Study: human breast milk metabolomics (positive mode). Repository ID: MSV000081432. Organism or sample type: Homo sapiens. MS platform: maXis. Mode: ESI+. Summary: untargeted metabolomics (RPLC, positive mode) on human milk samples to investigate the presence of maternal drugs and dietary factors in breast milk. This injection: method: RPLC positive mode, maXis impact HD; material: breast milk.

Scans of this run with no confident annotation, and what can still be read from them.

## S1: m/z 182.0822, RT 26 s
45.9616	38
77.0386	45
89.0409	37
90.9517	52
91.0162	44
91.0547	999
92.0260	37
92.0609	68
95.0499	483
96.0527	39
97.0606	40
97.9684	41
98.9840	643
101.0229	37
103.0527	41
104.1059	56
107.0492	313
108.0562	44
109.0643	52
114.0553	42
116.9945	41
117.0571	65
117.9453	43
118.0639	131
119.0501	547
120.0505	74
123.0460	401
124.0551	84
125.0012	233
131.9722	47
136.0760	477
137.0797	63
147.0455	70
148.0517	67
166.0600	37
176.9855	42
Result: [M+H]+ of C9H11NO3, probably Tyrosine, NC(Cc1ccc(O)cc1)C(=O)O.
Fragment ions: 77.0386 C6H5+ phenyl; 91.0547 C7H7+ benzyl/tropylium; 95.0499 C6H7O+ (loss of C3H5NO2); 107.0492 C7H7O+ hydroxybenzyl; 109.0643 C7H9O+ (loss of C2H3NO2); 114.0553 C5H8NO2+ (loss of C4H4O); 118.0639 C8H8N+ (loss of CH2O2 + H2O); 119.0501 C8H7O+ (loss of CH5NO2); 123.0460 C7H7O2+ (loss of C2H5NO); 136.0760 C8H10NO+ tyrosine immonium; 147.0455 C9H7O2+ (loss of H2O + NH3)
Chance of each structure for C9H11NO3 [M+H]+: Tyrosine, NC(Cc1ccc(O)cc1)C(=O)O 85%; none of these 15%

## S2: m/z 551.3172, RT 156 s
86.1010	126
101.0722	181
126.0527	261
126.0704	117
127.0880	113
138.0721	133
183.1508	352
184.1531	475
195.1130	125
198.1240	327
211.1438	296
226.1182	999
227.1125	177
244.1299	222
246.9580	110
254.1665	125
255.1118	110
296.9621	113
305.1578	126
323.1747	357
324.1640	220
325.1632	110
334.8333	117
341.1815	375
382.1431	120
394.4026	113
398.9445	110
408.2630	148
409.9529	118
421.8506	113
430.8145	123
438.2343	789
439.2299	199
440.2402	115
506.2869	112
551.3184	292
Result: Ion C26H43N6O7+, likely [M+H]+ of C26H42N6O7; structure open. This scan alone may not settle the call.
Fragment ions: 101.0722 C4H9N2O+; 127.0880 C6H11N2O+; 183.1508 C10H19N2O+; 195.1130 C10H15N2O2+; 198.1240 C9H16N3O2+; 211.1438 C11H19N2O2+; 226.1182 C10H16N3O3+; 244.1299 C10H18N3O4+; 254.1665 C16H20N3+; 323.1747 C15H23N4O4+; 438.2343 C20H32N5O6+; 439.2299 C19H31N6O6+; 551.3184 C26H43N6O7+ precursor
Chance of each structure for C26H42N6O7 [M+H]+: CCC(C)C(N)C(=O)N1CCCC1C(=O)N1CCCC1C(=O)NC(CCC(N)=O)C(=O)N1CCCC1C(=O)O (in silico) 7%; CC(C)CC(N)C(=O)N1CCCC1C(=O)N1CCCC1C(=O)NC(CCC(N)=O)C(=O)N1CCCC1C(=O)O (in silico) 3%; none of these 90%

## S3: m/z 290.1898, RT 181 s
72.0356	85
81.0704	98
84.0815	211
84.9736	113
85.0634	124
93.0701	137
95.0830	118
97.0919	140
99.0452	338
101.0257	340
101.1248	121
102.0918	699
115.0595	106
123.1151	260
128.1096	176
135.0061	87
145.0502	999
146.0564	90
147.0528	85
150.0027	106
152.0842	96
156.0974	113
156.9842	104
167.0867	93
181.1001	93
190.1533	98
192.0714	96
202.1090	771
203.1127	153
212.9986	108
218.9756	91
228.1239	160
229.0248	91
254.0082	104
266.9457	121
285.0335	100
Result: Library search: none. No formula scored well. Low-mass fragments fit 84.0815 C5H10N+, 81.0704 C6H9+. Often a marker: 84.0815 (lysine or pipecolate immonium); isomers are possible.

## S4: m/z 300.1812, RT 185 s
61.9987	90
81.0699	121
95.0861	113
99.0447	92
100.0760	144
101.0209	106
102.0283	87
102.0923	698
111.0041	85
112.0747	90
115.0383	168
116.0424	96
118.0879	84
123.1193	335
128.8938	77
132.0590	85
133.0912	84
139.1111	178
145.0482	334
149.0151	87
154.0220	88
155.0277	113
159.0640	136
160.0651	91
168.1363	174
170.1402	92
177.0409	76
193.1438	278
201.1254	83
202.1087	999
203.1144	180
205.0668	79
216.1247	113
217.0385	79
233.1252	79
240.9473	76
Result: Best ion formula, uncertain: C15H26NO5+.
Fragment ions: 81.0699 C6H9+; 95.0861 C7H11+; 99.0447 C5H7O2+; 100.0760 C5H10NO+; 102.0923 C5H12NO+; 112.0747 C6H10NO+; 115.0383 C5H7O3+; 118.0879 C5H12NO2+; 139.1111 C9H15O+; 145.0482 C6H9O4+; 159.0640 C7H11O4+; 193.1438 C9H21O4+; 202.1087 C9H16NO4+ (loss of C6H10O); 216.1247 C10H18NO4+ (loss of C5H8O)

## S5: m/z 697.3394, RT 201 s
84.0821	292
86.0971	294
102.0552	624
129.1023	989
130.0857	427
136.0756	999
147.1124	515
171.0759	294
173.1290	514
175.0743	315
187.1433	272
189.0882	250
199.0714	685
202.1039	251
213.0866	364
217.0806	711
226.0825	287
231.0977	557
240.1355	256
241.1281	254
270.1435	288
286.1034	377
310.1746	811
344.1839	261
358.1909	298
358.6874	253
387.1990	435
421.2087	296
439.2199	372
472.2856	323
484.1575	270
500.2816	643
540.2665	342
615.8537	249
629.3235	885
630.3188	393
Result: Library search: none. No formula scored well. Low-mass fragments fit 102.0552 C4H8NO2+, 86.0971 C5H12N+, 84.0821 C5H10N+. Often a marker: 86.0971 (leucine or isoleucine immonium), 84.0821 (lysine or pipecolate immonium); isomers are possible.

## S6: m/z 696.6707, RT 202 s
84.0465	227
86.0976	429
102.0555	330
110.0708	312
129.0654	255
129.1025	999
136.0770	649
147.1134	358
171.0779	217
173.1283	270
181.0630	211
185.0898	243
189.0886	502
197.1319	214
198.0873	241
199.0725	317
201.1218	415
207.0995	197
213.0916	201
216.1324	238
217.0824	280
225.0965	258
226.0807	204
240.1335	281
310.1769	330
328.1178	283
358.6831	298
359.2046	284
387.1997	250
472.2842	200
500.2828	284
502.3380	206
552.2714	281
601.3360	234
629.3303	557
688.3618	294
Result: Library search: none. No formula scored well. Low-mass fragments fit 102.0555 C4H8NO2+, 86.0976 C5H12N+. Often a marker: 86.0976 (leucine or isoleucine immonium); isomers are possible.

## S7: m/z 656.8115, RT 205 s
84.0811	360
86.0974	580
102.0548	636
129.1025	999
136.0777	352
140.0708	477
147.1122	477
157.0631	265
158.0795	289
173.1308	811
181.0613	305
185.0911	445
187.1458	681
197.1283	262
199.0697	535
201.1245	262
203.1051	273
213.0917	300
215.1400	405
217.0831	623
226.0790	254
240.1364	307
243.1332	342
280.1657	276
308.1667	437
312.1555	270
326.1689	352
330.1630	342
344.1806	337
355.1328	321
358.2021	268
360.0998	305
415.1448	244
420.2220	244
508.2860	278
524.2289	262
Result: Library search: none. No formula scored well. Low-mass fragments fit 147.1122 C6H15N2O2+, 102.0548 C4H8NO2+, 86.0974 C5H12N+, 84.0811 C5H10N+. Often a marker: 86.0974 (leucine or isoleucine immonium), 84.0811 (lysine or pipecolate immonium); isomers are possible.

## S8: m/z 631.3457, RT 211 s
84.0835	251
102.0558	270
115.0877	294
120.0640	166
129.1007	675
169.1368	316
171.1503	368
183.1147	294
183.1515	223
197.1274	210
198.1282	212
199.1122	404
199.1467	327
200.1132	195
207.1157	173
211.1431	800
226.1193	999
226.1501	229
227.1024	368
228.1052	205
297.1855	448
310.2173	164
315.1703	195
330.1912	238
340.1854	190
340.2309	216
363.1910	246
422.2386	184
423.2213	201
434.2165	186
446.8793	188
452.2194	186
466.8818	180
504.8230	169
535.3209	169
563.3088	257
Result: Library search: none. No formula scored well. Low-mass fragments fit 115.0877 C5H11N2O+, 102.0558 C4H8NO2+.

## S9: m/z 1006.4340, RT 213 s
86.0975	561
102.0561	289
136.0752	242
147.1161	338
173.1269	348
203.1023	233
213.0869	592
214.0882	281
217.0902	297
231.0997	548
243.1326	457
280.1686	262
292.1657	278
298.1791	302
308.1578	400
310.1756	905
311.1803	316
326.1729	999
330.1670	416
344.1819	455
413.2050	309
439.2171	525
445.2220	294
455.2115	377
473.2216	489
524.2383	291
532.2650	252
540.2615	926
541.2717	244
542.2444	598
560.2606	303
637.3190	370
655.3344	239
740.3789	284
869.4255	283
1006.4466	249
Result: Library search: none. No formula scored well. Low-mass fragments fit 102.0561 C4H8NO2+, 86.0975 C5H12N+. Often a marker: 86.0975 (leucine or isoleucine immonium); isomers are possible.

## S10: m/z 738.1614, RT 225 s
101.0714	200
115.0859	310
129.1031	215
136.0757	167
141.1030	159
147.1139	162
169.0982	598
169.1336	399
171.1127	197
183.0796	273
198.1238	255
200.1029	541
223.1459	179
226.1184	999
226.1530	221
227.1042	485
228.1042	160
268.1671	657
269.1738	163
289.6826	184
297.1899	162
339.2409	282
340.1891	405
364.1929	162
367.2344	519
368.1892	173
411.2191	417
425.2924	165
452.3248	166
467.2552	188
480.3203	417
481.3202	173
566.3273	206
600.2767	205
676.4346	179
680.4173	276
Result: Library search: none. No formula scored well. Low-mass fragments fit 115.0859 C5H11N2O+, 101.0714 C4H9N2O+.

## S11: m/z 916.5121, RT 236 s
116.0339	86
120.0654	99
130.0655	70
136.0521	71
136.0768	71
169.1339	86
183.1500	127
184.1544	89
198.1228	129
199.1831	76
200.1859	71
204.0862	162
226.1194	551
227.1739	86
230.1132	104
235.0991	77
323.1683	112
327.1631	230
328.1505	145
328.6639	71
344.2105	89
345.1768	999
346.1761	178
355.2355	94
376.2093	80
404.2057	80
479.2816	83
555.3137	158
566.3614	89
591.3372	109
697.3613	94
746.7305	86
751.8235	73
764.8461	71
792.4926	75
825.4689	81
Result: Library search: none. No formula scored well. Low-mass fragments fit 120.0654 C4H10NO3+, 116.0339 C4H6NO3+.

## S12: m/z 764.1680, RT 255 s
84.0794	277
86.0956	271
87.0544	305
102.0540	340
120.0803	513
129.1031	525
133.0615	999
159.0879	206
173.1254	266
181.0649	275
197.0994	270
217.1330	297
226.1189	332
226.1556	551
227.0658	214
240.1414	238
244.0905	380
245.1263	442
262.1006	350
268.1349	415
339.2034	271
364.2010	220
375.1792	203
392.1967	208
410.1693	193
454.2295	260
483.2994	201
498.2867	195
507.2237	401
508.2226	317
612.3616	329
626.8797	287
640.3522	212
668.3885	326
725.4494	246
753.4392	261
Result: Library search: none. No formula scored well. Low-mass fragments fit 102.0540 C4H8NO2+, 87.0544 C3H7N2O+, 86.0956 C5H12N+, 84.0794 C5H10N+. Often a marker: 86.0956 (leucine or isoleucine immonium), 84.0794 (lysine or pipecolate immonium); isomers are possible.

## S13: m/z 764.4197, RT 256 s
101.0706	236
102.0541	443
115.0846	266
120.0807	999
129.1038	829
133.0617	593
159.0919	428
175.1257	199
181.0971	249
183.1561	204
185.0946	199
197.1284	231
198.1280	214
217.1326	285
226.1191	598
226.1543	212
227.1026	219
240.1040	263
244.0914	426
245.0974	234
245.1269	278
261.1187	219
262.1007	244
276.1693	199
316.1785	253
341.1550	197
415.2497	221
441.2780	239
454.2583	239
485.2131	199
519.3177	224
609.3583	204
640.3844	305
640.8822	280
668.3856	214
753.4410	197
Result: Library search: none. No formula scored well. Low-mass fragments fit 129.1038 C6H13N2O+, 102.0541 C4H8NO2+, 101.0706 C4H9N2O+.

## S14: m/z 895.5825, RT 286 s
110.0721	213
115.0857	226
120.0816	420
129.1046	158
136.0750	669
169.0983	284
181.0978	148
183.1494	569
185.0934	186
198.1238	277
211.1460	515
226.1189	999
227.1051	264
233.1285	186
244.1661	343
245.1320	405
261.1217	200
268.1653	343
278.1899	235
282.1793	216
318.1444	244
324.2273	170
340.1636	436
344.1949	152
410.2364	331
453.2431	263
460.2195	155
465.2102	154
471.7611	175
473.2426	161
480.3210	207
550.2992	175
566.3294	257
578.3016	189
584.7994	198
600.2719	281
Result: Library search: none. No formula scored well. Low-mass fragments fit 120.0816 C8H10N+, 115.0857 C5H11N2O+. Often a marker: 120.0816 (phenylalanine immonium); isomers are possible.

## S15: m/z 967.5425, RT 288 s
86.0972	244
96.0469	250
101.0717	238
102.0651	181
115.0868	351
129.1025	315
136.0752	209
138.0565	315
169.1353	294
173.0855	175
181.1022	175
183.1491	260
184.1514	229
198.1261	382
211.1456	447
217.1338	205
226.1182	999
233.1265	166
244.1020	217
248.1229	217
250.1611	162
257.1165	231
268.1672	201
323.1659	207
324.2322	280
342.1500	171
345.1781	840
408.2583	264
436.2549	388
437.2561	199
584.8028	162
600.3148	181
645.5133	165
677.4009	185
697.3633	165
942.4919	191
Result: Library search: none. No formula scored well. Low-mass fragments fit 169.1353 C9H17N2O+, 115.0868 C5H11N2O+, 102.0651 C3H8N3O+, 101.0717 C4H9N2O+, 86.0972 C5H12N+. Often a marker: 86.0972 (leucine or isoleucine immonium); isomers are possible.

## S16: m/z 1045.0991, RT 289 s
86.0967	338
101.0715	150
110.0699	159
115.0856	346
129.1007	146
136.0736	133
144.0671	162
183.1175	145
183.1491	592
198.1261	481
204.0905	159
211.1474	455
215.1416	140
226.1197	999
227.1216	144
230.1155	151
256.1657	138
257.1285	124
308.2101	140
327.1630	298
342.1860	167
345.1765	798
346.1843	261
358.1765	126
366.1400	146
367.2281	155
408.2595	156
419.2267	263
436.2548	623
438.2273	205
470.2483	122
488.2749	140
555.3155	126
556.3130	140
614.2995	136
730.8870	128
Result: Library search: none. No formula scored well. Low-mass fragments fit 115.0856 C5H11N2O+, 101.0715 C4H9N2O+, 86.0967 C5H12N+. Often a marker: 86.0967 (leucine or isoleucine immonium); isomers are possible.
